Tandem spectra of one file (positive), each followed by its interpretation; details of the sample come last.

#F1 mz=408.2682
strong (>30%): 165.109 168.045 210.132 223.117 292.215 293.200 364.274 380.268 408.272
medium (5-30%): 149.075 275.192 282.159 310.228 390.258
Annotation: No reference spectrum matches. Formula: undetermined. Losses from the precursor: H2O to 390.258. RT 240 s.

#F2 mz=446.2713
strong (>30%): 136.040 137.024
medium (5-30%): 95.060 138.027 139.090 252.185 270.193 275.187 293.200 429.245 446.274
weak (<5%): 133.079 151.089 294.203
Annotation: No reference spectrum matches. Formula: undetermined. Losses from the precursor: NH3 to 429.245. Low-mass fragments fit 95.060 C5H7N2+. RT 243 s.

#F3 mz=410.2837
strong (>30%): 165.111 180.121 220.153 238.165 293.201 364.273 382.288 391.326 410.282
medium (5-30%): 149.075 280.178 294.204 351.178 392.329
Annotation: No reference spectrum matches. Formula: undetermined. Losses from the precursor: CO to 382.288. RT 248 s.

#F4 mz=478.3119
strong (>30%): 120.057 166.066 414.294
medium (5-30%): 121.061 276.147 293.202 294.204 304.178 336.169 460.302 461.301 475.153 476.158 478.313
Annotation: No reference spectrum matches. Formula: undetermined. Losses from the precursor: CH2O2 + H2O to 414.294. RT 243 s.

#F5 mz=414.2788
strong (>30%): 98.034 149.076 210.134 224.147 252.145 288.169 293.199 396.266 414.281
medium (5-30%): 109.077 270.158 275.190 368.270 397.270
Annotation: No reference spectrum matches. Formula: undetermined. Losses from the precursor: H2O to 396.266. Low-mass fragments fit 98.034 C3H4N3O+. RT 240 s.

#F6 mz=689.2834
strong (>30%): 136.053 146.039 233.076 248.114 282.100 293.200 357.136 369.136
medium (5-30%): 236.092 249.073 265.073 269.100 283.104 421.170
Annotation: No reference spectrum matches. Formula: undetermined. RT 241 s.

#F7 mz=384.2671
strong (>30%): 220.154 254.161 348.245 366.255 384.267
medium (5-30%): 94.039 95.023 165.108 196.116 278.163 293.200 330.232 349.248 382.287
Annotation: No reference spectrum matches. Formula: undetermined. Losses from the precursor: H2O to 366.255, 2 H2O to 348.245. Low-mass fragments fit 95.023 C4H3N2O+. RT 239 s.

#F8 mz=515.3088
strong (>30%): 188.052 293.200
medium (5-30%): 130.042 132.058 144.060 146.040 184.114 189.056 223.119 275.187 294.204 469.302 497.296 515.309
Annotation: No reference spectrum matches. Formula: undetermined. Losses from the precursor: H2O to 497.296, CH2O2 to 469.302. RT 264 s.

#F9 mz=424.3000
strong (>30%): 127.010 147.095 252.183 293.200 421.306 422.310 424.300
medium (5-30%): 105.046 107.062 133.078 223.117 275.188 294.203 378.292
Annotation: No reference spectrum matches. Formula: undetermined. RT 261 s.

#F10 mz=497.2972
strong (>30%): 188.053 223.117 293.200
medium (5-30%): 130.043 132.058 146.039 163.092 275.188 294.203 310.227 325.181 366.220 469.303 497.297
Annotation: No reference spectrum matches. Formula: undetermined. Losses from the precursor: CO to 469.303. RT 262 s.

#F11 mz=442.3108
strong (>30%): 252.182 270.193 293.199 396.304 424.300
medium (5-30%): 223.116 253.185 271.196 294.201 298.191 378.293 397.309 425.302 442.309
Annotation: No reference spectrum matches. Candidate ion formulas, none certain: C23H44N3O3S+ (score 0.13, explains 62%). Losses from the precursor: H2O to 424.300, CH2O2 to 396.304, CH2O2 + H2O to 378.293. RT 245 s.

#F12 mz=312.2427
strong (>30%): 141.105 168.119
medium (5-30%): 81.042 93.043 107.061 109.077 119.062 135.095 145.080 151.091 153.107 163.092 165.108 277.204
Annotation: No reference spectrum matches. Formula: undetermined. Losses from the precursor: H2O + NH3 to 277.204. Low-mass fragments fit 109.077 C6H9N2+, 107.061 C6H7N2+. RT 245 s.

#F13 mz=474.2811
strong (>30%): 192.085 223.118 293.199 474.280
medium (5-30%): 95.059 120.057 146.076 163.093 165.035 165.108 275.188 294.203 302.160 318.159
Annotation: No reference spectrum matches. Formula: undetermined. RT 244 s.

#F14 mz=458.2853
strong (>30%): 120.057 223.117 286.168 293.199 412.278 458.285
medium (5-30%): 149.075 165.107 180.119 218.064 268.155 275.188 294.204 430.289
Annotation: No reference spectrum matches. Formula: undetermined. Losses from the precursor: CO to 430.289, CH2O2 to 412.278. RT 265 s.

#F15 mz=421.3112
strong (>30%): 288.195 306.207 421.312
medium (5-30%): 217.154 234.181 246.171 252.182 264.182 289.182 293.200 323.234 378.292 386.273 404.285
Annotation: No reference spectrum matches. Formula: undetermined. Losses from the precursor: NH3 to 404.285, H2O + NH3 to 386.273. RT 259 s.

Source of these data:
Source: Ramariopsis kunzei
Instrument: impact HD
Sample metadata: setting: wild collected, mushroom festival, rural; extract: methanol; material: mushroom fruiting body tissue
Title: Mount Pisgah Mushrooms 2019 Samples
Keywords: Mushrooms, Mount Pisgah
